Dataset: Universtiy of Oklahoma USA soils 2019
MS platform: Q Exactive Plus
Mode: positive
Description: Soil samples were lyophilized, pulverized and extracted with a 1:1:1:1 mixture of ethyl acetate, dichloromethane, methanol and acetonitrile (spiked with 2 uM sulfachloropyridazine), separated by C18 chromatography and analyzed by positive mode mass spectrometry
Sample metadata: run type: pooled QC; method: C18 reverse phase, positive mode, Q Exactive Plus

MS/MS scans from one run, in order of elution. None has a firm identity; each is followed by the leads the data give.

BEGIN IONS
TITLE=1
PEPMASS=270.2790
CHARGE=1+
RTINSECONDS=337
270.2787 100 precursor
88.0761 29 C4H10NO+
57.0706 14 C4H9+
70.0657 7 C4H8N+
71.0861 6 C5H11+
85.1016 3 C6H13+
102.0918 1
84.9601 1
END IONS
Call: [M+H]+ of C17H35NO; a weak lead is 4-tridecylmorpholine, CCCCCCCCCCCCCN1CCOCC1 or something close to it. Estimated probability 0.68.
Chance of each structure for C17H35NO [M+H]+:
4-tridecylmorpholine, CCCCCCCCCCCCCN1CCOCC1, p=68%
4-(11-methyldodecyl)morpholine, CC(C)CCCCCCCCCCN1CCOCC1, p=3%
none of these, p=29%

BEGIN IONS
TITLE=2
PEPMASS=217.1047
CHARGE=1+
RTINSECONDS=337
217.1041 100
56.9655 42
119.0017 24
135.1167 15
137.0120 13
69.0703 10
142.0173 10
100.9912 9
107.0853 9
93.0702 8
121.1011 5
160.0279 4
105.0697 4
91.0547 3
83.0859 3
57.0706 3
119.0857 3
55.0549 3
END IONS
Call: Small ions: 119.0857 C9H11+, 107.0853 C8H11+, 105.0697 C8H9+, 93.0702 C7H9+, 91.0547 C7H7+, 57.0706 C4H9+, 55.0549 C4H7+.

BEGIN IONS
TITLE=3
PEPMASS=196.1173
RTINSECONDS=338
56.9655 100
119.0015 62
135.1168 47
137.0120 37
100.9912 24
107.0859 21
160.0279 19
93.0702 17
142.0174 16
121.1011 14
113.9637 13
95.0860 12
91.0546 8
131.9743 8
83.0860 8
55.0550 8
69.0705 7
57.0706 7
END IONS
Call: Small ions: 135.1168 C10H15+, 121.1011 C9H13+, 107.0859 C8H11+, 95.0860 C7H11+, 93.0702 C7H9+, 91.0546 C7H7+, 83.0860 C6H11+, 69.0705 C5H9+, 57.0706 C4H9+, 55.0550 C4H7+.

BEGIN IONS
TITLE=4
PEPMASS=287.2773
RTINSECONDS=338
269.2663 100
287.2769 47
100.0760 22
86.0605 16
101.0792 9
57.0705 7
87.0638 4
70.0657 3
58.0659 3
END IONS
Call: Composition C17H36NO2+; not identified further. The selected precursor is its M+1 isotope peak.

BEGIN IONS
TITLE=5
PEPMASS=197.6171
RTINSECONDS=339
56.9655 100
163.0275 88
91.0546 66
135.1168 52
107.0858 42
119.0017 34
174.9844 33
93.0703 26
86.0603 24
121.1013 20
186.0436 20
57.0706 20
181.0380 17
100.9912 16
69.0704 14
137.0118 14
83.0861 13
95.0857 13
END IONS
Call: Unassigned.

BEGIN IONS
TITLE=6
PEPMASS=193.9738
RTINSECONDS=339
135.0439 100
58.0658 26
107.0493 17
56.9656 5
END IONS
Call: Unassigned.

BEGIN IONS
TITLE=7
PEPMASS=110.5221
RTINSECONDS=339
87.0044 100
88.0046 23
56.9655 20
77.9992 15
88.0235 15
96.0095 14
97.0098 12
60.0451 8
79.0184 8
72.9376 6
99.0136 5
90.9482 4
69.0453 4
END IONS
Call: Not annotated.

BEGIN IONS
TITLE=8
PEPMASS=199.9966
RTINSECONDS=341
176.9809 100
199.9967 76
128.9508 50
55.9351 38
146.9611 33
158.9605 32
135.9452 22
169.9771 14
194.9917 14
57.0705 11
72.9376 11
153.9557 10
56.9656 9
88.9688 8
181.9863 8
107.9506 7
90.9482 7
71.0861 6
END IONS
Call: Reads as inorganic or metal-containing ion. Estimated probability 0.80.

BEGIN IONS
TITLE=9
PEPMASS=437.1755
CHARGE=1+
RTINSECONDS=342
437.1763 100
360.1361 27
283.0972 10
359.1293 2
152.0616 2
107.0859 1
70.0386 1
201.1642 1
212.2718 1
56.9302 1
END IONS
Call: Formula candidates: C29H25O4+ (score 0.67, explains 72%). Top candidate: [M+H]+ of C29H24O4. Assuming C29H25O4+: peaks explained: 359.1293 C23H19O4+, 283.0972 C17H15O4+.

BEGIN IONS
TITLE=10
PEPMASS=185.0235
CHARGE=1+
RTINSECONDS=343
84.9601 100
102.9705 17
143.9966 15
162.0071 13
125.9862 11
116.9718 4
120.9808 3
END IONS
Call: Likely calcium adduct ion: CaC5H9N2O3+. Estimated probability 0.93.

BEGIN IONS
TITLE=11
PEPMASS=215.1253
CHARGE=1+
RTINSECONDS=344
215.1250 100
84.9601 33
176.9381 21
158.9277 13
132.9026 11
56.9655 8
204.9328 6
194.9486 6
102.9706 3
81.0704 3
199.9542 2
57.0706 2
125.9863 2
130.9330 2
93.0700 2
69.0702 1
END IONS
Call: Reads as inorganic or metal-containing ion. Estimated probability 0.80.

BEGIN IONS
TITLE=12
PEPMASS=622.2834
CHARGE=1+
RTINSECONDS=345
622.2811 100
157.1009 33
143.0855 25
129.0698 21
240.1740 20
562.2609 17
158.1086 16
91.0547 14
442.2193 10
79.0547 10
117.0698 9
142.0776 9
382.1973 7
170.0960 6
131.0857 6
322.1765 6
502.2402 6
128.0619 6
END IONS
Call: Losses from the precursor: C6H12O6 to 442.2193. Small ions: 170.0960 C12H12N+, 157.1009 C12H13+, 143.0855 C11H11+, 131.0857 C10H11+, 129.0698 C10H9+, 117.0698 C9H9+, 91.0547 C7H7+, 79.0547 C6H7+. Commonly read as 91.0547 (benzyl or tropylium), though other structures fit.

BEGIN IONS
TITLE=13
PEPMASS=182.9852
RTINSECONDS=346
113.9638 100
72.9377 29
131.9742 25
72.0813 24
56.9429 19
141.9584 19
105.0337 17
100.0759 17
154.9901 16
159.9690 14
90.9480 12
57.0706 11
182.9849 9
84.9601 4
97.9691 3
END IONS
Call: Likely iron adduct ion: FeC5H7N2O2+. Estimated probability 0.82.

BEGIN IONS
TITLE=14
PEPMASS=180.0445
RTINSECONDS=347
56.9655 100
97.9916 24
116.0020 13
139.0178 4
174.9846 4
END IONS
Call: Likely calcium adduct ion: CaC6H10N3O+. Estimated probability 0.59.

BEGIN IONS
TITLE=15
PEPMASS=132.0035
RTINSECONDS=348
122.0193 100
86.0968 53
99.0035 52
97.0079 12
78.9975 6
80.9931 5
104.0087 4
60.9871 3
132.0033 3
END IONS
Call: Likely magnesium adduct ion: MgC4H5O2Na+. Estimated probability 0.94.

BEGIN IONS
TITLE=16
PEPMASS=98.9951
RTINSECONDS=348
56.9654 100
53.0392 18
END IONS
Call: Reads as inorganic or metal-containing ion. A better scan would help confirm this. Estimated probability 0.78.

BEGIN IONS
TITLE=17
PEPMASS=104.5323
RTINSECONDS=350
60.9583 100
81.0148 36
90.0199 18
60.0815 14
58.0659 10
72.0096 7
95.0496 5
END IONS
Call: No annotation.

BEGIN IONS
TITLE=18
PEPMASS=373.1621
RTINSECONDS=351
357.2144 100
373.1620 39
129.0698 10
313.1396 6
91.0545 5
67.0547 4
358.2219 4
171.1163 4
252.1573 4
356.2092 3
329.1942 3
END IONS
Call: Ion formula probably C19H26NaO6+.

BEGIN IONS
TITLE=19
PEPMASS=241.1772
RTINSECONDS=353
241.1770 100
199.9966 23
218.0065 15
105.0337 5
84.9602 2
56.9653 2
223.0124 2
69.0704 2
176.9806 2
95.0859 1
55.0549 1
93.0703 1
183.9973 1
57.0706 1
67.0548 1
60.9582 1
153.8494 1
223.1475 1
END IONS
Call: Unassigned.

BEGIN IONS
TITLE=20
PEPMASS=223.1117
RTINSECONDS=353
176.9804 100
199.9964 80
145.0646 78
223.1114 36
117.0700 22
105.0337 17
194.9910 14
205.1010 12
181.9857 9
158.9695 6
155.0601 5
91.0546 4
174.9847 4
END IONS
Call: Ion formula probably C16H15O+. Some main peaks are unassigned, so the spectrum may be mixed.

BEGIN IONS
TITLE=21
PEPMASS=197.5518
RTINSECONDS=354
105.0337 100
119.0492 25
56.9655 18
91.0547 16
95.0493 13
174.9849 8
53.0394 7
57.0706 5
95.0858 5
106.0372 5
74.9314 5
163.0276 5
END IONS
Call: Unknown.

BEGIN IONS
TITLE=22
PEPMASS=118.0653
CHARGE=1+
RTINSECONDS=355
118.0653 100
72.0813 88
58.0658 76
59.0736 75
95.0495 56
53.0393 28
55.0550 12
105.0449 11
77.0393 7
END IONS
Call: Composition C8H8N+; not identified further.

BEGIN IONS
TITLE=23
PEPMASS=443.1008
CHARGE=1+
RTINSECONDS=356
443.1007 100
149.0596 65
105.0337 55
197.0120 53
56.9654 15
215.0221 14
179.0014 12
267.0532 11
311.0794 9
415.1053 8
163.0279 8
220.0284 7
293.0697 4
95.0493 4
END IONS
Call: Losses from the precursor: CO to 415.1053. Small ions: 95.0493 C6H7O+.

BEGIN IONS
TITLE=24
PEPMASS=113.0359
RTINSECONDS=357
113.0347 100 precursor
70.0293 36 C3H4NO+ loss of HNCO
69.0341 29
96.0083 25 C4H2NO2+ loss of NH3
86.0606 4
95.0245 4 C4H3N2O+ loss of H2O
68.0501 2
90.0014 1
55.0184 1
END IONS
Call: Tentatively Uracil, O=c1cc[nH]c(=O)[nH]1 (C4H4N2O2, [M+H]+). Estimated probability 0.52.
Chance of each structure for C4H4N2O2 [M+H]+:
Uracil, O=c1cc[nH]c(=O)[nH]1, p=52%
none of these, p=48%

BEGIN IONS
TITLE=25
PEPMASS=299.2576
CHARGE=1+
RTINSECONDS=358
81.0703 100 C6H9+
71.0861 92 C5H11+
95.0859 87 C7H11+
57.0706 78 C4H9+
69.0705 71 C5H9+
83.0861 68 C6H11+
67.0548 56 C5H7+
97.1016 51 C7H13+
55.0550 48 C4H7+
109.1010 43 C8H13+
245.2264 37 C18H29+ loss of 3 H2O
263.2363 35 C18H31O+ loss of 2 H2O
299.2576 31 precursor
123.1171 25 C9H15+
155.1421 25
105.0340 24
85.1017 22 C6H13+
281.2467 21
END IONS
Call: Ion C18H35O3+, likely [M+H]+ of C18H34O3; structure open. Estimated probability 0.83.
Chance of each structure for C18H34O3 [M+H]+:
9-Oxooctadecanoic acid, CCCCCCCCCC(=O)CCCCCCCC(=O)O, p=30%
10-Oxooctadecanoic acid, CCCCCCCCC(=O)CCCCCCCCC(=O)O, p=5%
FA 18:1+1O, CCCCCCCCC1OC1CCCCCCCC(=O)O, p=4%
none of these, p=61%
